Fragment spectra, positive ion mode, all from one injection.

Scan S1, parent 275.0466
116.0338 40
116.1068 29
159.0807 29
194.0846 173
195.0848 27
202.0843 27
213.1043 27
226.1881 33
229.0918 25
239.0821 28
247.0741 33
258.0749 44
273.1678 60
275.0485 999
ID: Tentatively Ensulizole, O=S(=O)(O)c1ccc2nc(-c3ccccc3)[nH]c2c1 (C13H10N2O3S, [M+H]+). Retention 119 s.

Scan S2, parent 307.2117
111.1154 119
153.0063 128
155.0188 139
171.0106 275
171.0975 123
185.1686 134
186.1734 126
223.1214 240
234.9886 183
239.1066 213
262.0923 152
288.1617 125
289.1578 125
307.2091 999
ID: Fragments with one fitting formula: 111.1154 C8H15+. Retention 133 s.

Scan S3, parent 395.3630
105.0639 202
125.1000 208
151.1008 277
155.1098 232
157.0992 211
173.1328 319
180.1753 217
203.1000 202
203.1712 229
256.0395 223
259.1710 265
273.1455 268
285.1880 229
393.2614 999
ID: Fragments with one fitting formula: 173.1328 C13H17+. Retention 336 s.

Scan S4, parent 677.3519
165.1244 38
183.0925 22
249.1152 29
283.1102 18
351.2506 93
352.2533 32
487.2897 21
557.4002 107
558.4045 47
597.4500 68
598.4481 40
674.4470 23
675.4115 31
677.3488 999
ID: Unknown. Retention 405 s.

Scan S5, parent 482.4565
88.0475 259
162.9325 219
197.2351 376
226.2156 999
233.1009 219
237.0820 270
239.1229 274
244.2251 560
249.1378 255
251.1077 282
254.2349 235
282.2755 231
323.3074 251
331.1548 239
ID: Ion formula C30H60NO3+; adduct and structure open. This scan alone may not settle the call. Some main peaks are unassigned, so the spectrum may be mixed. Retention 586 s.

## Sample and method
Organism: Homo sapiens
Instrument: maXis
Preparation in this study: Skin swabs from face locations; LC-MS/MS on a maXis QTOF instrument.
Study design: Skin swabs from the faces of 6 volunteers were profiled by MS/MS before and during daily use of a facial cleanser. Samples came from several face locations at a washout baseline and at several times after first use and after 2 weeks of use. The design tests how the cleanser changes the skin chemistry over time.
Time: end of washout, week 4
Material: facial skin swab
Treatment: no cleanser (washout, water only)
Dataset: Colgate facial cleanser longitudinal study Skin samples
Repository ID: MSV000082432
